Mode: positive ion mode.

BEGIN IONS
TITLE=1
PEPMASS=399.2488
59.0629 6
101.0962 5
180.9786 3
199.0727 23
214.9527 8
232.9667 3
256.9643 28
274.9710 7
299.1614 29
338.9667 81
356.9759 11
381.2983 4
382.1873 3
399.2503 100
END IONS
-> Ion formula C18H40O7P+; adduct and structure open. Retention time: 168 s.

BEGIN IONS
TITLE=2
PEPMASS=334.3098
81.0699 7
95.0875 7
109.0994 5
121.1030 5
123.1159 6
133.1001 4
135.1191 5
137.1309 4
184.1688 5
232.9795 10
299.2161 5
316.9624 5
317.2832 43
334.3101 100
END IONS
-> Ion formula C22H40NO+; adduct and structure open. A better scan would help confirm this. Confidence 0.94. Retention time: 201 s.
Peak assignments: 81.0699: C6H9+; 123.1159: C9H15+; 133.1001: C10H13+; 184.1688: C11H22NO+; 317.2832: C22H37O+; 334.3101: C22H40NO+ (precursor)

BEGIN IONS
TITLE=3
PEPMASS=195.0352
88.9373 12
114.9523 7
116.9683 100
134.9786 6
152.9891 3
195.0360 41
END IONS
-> Likely inorganic or metal-containing ion. Confidence 0.80. Retention time: 289 s.

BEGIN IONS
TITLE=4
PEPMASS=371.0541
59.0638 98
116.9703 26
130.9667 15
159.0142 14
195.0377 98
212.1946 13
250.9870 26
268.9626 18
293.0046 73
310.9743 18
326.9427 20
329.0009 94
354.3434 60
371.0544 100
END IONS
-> Likely metal adduct ion. A better scan would help confirm this. Confidence 0.72. Retention time: 162 s.

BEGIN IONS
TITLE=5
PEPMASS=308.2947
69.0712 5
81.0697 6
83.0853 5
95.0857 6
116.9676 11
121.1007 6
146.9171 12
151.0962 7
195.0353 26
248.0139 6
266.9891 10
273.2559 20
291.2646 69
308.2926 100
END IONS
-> Ion formula C20H38NO+; adduct and structure open. A better scan would help confirm this. Retention time: 180 s.

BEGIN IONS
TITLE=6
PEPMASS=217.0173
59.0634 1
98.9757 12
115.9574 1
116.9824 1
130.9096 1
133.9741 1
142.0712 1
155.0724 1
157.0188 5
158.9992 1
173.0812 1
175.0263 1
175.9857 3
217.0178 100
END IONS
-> Likely metal adduct ion. Confidence 0.62. Retention time: 170 s.

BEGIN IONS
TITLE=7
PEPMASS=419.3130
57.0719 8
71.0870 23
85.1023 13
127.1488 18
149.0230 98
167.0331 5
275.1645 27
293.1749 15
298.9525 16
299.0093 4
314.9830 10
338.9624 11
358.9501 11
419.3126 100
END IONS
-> Tentative composition C26H43O4+. The call may need more than this one scan. Confidence 0.51. Retention time: 297 s.
Chance of each structure for C26H42O4 [M+H]+: Diisononyl phthalate, CC(C)CCCCCCOC(=O)c1ccccc1C(=O)OCCCCCCC(C)C, p=29%; Bis(3,5,5-trimethylhexyl) phthalate, CC(CCOC(=O)c1ccccc1C(=O)OCCC(C)CC(C)(C)C)CC(C)(C)C, p=4%; other, p=67%
Peak assignments: 127.1488: C9H19+; 149.0230: C8H5O3+; 167.0331: C8H7O4+; 275.1645: C17H23O3+; 293.1749: C17H25O4+; 419.3126: C26H43O4+ (precursor)

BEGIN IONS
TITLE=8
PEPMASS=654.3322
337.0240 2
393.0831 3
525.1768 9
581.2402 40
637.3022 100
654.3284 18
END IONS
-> Tentative composition C33H54NO8P2+. Confidence 0.51. Retention time: 163 s.
Chance of each structure for C33H50O8P2 [M+NH4]+: CC(C)(C)c1ccc(OP2(=O)OCC3(CO2)COP(=O)(Oc2ccc(C(C)(C)C)cc2C(C)(C)C)OC3)c(C(C)(C)C)c1, p=38%; other, p=62%
Peak assignments: 525.1768: C25H35O8P2+; 581.2402: C29H43O8P2+; 637.3022: C33H51O8P2+; 654.3284: C33H54NO8P2+ (precursor)

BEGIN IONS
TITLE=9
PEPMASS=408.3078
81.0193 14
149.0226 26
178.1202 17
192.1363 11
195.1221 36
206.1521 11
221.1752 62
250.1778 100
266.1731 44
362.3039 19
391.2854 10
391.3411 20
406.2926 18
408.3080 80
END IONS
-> Tentative composition C24H42NO4+. A better scan would help confirm this. Confidence 0.84. Retention time: 185 s.
Peak assignments: 149.0226: C8H5O3+; 221.1752: C11H25O4+; 266.1731: C15H24NO3+; 362.3039: C23H40NO2+; 391.2854: C24H39O4+; 408.3080: C24H42NO4+ (precursor)

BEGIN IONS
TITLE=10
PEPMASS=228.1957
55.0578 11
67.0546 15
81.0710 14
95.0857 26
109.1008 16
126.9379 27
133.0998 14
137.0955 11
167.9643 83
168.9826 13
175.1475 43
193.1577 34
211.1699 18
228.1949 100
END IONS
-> Ion formula C13H26NO2+; adduct and structure open. Retention time: 297 s.

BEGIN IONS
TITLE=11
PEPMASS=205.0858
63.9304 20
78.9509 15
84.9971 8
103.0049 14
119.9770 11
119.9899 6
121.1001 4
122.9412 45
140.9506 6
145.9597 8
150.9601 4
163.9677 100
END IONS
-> Likely inorganic or metal-containing ion. Confidence 0.80. Retention time: 161 s.

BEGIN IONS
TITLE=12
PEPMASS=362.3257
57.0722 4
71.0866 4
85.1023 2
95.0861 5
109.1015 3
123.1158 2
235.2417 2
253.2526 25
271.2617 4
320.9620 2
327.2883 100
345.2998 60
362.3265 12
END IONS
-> Probably MG 17:0, C20H40O4, as [M+NH4]+. Confidence 0.83. Retention time: 202 s.
Peak assignments: 71.0866: C5H11+; 95.0861: C7H11+; 253.2526: C17H33O+; 271.2617: C17H35O2+; 327.2883: C20H39O3+; 345.2998: C20H41O4+; 362.3265: C20H44NO4+ (precursor)

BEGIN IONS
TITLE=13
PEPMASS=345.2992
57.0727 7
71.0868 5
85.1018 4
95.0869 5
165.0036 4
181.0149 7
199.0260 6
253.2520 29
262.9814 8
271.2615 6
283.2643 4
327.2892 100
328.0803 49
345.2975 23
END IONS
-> A weak lead: MG 17:0, C20H40O4, [M+H]+. A better scan would help confirm this. Confidence 0.54. Retention time: 192 s.
Peak assignments: 253.2520: C17H33O+; 271.2615: C17H35O2+; 327.2892: C20H39O3+; 345.2975: C20H41O4+ (precursor)

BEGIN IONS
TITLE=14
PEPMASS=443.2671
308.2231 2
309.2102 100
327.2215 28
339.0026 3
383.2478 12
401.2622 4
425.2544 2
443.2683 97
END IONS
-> Losses from the precursor: C2H4O2 to 383.2478. Ranked ion formulas (unconfirmed): C21H39N4O4S+ (67% of fragment height). Retention time: 196 s.

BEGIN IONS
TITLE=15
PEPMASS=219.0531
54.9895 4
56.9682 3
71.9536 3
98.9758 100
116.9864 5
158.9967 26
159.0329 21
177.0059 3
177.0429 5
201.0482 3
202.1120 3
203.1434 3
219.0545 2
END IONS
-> Likely metal adduct ion. Confidence 0.60. Retention time: 289 s.

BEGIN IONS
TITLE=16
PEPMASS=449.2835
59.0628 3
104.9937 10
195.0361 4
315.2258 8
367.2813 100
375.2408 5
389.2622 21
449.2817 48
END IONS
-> Losses from the precursor: C2H4O2 to 389.2622. Ranked ion formulas (unconfirmed): C21H41N2O8+ (76% of fragment height). Retention time: 198 s.

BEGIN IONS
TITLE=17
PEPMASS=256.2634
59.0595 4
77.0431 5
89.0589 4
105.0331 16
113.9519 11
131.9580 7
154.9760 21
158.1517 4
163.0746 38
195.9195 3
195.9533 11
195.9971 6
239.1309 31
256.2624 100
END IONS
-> Not annotated. Retention time: 154 s.

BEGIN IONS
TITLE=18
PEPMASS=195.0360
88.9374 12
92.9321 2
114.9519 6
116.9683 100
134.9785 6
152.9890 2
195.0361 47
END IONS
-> Likely inorganic or metal-containing ion. Confidence 0.80. Retention time: 169 s.

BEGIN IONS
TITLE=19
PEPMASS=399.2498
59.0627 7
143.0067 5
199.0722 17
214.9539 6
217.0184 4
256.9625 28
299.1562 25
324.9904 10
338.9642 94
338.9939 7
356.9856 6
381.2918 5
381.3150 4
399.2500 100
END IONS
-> Tentative composition C18H40O7P+. Some main peaks are unassigned, so the spectrum may be mixed. Retention time: 290 s.

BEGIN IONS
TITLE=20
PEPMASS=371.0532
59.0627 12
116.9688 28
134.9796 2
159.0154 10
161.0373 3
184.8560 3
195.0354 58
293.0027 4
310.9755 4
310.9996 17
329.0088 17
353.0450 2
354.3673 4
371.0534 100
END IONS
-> Likely metal adduct ion. A better scan would help confirm this. Confidence 0.75. Retention time: 195 s.

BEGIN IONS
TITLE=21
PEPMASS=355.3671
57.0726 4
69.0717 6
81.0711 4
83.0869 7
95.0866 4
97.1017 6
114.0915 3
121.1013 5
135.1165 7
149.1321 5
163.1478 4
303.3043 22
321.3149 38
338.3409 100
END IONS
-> Tentative composition C22H47N2O+. Confidence 0.81. Retention time: 272 s.
Peak assignments: 97.1017: C7H13+; 121.1013: C9H13+; 135.1165: C10H15+; 149.1321: C11H17+; 338.3409: C22H44NO+

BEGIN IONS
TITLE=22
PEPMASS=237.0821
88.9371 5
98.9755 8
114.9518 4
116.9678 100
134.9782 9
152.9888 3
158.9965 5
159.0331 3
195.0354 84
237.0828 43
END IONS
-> Likely calcium adduct ion: CaC8H21O3S+. Confidence 0.93. Retention time: 291 s.

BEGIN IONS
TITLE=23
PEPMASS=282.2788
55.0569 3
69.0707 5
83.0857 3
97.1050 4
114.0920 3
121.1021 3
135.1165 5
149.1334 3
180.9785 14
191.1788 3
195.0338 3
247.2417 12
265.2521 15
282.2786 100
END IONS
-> A weak lead: FA 18:1 amide, C18H35NO, [M+H]+. Confidence 0.54. Retention time: 167 s.
Peak assignments: 69.0707: C5H9+; 83.0857: C6H11+; 114.0920: C6H12NO+; 121.1021: C9H13+; 135.1165: C10H15+; 149.1334: C11H17+; 247.2417: C18H31+; 265.2521: C18H33O+; 282.2786: C18H36NO+ (precursor)

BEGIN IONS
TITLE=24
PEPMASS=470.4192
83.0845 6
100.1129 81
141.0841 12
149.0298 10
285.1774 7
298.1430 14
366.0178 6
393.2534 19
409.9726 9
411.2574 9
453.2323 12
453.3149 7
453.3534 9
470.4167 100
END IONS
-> Tentative composition C28H56NO4+. Retention time: 214 s.

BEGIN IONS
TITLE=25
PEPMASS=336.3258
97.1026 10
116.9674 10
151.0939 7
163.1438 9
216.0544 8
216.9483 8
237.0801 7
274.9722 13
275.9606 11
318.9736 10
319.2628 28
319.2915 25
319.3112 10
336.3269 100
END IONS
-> Tentative composition C22H42NO+. A better scan would help confirm this. Retention time: 162 s.

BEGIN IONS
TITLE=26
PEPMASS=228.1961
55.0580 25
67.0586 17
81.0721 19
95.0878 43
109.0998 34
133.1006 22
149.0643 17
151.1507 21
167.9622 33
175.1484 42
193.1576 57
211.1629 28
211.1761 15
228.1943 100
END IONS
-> Ion formula C13H26NO2+; adduct and structure open. A better scan would help confirm this. Retention time: 154 s.

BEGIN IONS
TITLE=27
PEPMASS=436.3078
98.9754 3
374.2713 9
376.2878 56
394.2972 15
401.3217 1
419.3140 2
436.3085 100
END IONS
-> Losses from the precursor: C2H2O to 394.2972, C2H4O2 to 376.2878. Ranked ion formulas (unconfirmed): C22H46NO5S+ (71% of fragment height). Assuming C22H46NO5S+: main product ions: 394.2972 C20H44NO4S+, 376.2878 C20H42NO3S+, 374.2713 C20H40NO3S+, 98.9754 H3O4S+. Retention time: 273 s.

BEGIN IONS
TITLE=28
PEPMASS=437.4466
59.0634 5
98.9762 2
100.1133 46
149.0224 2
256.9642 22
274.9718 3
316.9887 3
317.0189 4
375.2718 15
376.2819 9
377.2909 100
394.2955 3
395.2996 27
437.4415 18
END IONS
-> Ion C28H57N2O+, likely [M+H]+ of C28H56N2O; structure open. Retention time: 275 s.

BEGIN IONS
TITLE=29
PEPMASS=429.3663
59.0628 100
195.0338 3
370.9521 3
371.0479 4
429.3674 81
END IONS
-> Tentative composition C24H49N2O4+. This ion alone may not settle the call. Some main peaks are unassigned, so the spectrum may be mixed. Retention time: 210 s.

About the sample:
Sample metadata: run type: standard; method: positive ion mode; material: lipid standards
Study: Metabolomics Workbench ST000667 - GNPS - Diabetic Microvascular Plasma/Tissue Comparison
Keywords: Metabolomics Workbench, ST000667, MS analysis
